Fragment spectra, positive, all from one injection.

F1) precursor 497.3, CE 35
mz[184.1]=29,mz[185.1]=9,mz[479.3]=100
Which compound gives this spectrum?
Best ion formula, uncertain: C24H51NO7P+. Likely class: Glycerophospholipids. The selected precursor is its M+1 isotope peak. tR 43.0 min.

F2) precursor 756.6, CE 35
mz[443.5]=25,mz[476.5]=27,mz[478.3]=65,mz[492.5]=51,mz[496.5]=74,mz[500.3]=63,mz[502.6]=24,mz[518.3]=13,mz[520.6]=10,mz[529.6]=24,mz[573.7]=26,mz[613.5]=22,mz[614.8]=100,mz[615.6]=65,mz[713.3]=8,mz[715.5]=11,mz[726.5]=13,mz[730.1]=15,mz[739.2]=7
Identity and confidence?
Best ion formula, uncertain: C42H79NO8P+. This scan alone may not settle the call. tR 43.0 min.

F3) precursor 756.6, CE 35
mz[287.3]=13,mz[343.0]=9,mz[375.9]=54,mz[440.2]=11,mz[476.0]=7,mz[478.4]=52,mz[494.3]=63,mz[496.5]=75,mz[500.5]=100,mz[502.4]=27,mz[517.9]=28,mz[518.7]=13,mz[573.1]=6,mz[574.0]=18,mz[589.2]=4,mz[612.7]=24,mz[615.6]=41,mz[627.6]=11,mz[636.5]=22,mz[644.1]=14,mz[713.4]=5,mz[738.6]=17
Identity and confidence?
Best ion formula, uncertain: C42H79NO8P+. This scan alone may not settle the call. tR 43.1 min.

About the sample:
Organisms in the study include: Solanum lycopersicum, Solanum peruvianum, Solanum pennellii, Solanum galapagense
Instrument: LTQ-FT (Thermo Fisher Scientific)
Sample: cultivar: LA3858; tissue: fruit; organism: Solanum peruvianum
Data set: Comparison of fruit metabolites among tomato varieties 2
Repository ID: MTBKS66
